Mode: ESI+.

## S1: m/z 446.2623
strong (>30%): 86.092 132.099 171.111 173.127 198.087 [C8H12N3O3+] 201.123 [C9H17N2O3+] 219.134 [C9H19N2O4+]
medium (5-30%): 70.060 84.076 110.068 120.078 129.100 136.072 145.059 156.075 188.102 [C7H14N3O3+] 202.082 [C7H12N3O4+] 216.099 228.135 258.149 [C16H20NO2+] 269.164 [C17H21N2O+] 297.158 [C18H21N2O2+]
ID: Ion formula probably C19H36N5O7+. Retention 3.2 min.

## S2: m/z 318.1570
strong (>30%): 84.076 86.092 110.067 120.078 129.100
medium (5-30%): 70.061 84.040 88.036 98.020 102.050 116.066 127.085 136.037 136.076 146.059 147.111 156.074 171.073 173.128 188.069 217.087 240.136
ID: Not annotated. Retention 3.0 min.

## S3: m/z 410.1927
strong (>30%): 86.092 201.123 [C9H17N2O3+]
medium (5-30%): 70.060 84.040 110.068 129.099 136.073 141.099 156.100 [C8H14NO2+] 165.054 [C9H9O3+] 182.079 183.112 [C9H15N2O2+] 202.124
weak (<5%): 74.056 84.077 98.020 102.051 116.067 138.087 145.094 157.098 184.099
ID: Likely formula C19H27N3O7 ([M+H]+, ion C19H28N3O7+). A better scan would help confirm this. Retention 3.2 min.
Ranked candidates for C19H27N3O7 [M+H]+: 14% Leu-Asp-Tyr, CC(C)CC(N)C(=O)NC(CC(=O)O)C(=O)NC(Cc1ccc(O)cc1)C(=O)O; 13% Asp-Leu-Tyr, CC(C)CC(NC(=O)C(N)CC(=O)O)C(=O)NC(Cc1ccc(O)cc1)C(=O)O; 5% Asp-Ile-Tyr, CCC(C)C(NC(=O)C(N)CC(=O)O)C(=O)NC(Cc1ccc(O)cc1)C(=O)O; 3% Val-Glu-Tyr, CC(C)C(N)C(=O)NC(CCC(=O)O)C(=O)NC(Cc1ccc(O)cc1)C(=O)O; 65% none of these

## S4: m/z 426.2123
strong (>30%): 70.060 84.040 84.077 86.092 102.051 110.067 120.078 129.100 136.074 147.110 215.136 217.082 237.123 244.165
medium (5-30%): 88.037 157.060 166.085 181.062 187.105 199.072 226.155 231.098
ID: Small ions: 157.060 C6H9N2O3+. Retention 3.0 min.

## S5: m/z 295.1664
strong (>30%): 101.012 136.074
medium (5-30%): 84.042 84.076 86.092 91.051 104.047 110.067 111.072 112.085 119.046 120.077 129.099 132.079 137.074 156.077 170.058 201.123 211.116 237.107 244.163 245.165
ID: Composition C15H23N2O4+; not identified further. Retention 1.1 min.

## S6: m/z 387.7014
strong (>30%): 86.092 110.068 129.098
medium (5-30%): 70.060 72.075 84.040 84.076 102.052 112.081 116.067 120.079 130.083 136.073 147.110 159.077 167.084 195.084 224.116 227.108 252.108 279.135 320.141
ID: No confident match or formula. Retention 2.9 min.

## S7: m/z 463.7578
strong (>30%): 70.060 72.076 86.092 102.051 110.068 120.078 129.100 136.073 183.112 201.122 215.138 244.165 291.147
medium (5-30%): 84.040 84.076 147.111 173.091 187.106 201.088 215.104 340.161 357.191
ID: Small ions: 173.091 C7H13N2O3+. Retention 3.1 min.

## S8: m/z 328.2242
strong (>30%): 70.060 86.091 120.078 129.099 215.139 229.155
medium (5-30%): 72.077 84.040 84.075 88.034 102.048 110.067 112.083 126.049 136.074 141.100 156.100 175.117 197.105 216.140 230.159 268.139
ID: Likely formula C16H29N3O4 ([M+H]+, ion C16H30N3O4+). Retention 3.1 min.

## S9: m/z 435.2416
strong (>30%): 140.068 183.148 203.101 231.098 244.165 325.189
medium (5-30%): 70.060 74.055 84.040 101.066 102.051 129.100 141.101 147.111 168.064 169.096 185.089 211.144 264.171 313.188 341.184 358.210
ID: Likely magnesium adduct ion: MgC15H38N3O8Na+. Retention 2.7 min.

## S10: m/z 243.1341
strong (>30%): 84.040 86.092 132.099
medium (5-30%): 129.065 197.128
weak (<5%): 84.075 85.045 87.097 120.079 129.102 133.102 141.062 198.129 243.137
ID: Ion formula probably C11H19N2O4+. A better scan would help confirm this. Some main peaks are unassigned, so the spectrum may be mixed. Retention 3.2 min.

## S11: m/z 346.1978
strong (>30%): 86.092 201.123 [C9H17N2O3+]
medium (5-30%): 70.060 84.077 88.034 110.068 129.100 136.073 141.100 156.100 157.108 202.128
weak (<5%): 72.077 84.041 120.077 130.085 155.114 183.112 [C9H15N2O2+] 184.098 185.096 226.156 229.115
ID: Likely formula C15H27N3O6 ([M+H]+, ion C15H28N3O6+). Retention 2.9 min.
Ranked candidates for C15H27N3O6 [M+H]+: 15% Asp-Ile-Val, CCC(C)C(NC(=O)C(N)CC(=O)O)C(=O)NC(C(=O)O)C(C)C; 12% Asp-Leu-Val, CC(C)CC(NC(=O)C(N)CC(=O)O)C(=O)NC(C(=O)O)C(C)C; 73% none of these

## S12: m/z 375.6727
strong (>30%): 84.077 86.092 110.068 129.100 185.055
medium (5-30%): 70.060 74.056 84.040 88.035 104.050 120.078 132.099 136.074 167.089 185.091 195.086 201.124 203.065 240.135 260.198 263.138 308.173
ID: Small ions: 104.050 C7H6N+. Retention 3.2 min.

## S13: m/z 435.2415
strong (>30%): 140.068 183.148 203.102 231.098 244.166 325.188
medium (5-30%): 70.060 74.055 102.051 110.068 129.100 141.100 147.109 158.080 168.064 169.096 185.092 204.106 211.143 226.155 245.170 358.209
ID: Likely magnesium adduct ion: MgC15H38N3O8Na+. Retention 2.8 min.

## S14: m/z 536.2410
strong (>30%): 70.060 104.049 [C7H6N+] 110.068 120.077 129.099 136.075 145.095 173.091 [C7H13N2O3+] 233.113 [C9H17N2O5+] 247.075 291.145 [C14H19N4O3+]
medium (5-30%): 84.039 84.074 86.093 101.067 127.084 173.128 [C8H17N2O2+] 175.090 [C7H15N2OS+] 177.101 [C10H13N2O+] 201.121 318.110 [C12H20N3O5S+] 364.157 [C19H26NO4S+]
ID: Ion formula probably C21H38N5O9S+. Retention 3.2 min.

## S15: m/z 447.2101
strong (>30%): 217.081 [C8H13N2O5+] 245.077 [C9H13N2O6+]
medium (5-30%): 84.040 86.092 88.034 102.051 116.067 129.096 132.098 157.129 159.087 [C5H11N4O2+] 161.087 169.102 171.074 181.060 [C8H9N2O3+] 189.084 197.124 [C5H17N4O4+] 199.073 [C11H9N3O+•] 203.103 [C8H15N2O4+] 203.140 218.084 243.133 [C11H19N2O4+]
ID: Ion formula probably C18H31N4O9+. Retention 1.1 min.

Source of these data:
Organism or sample type: Homo sapiens
Instrument: maXis
Clinical group: cystic fibrosis
Method: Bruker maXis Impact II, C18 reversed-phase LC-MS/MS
Material: sputum
Extract: ethyl acetate and methanol
Data set: Longitudinal CF Sputum Samples
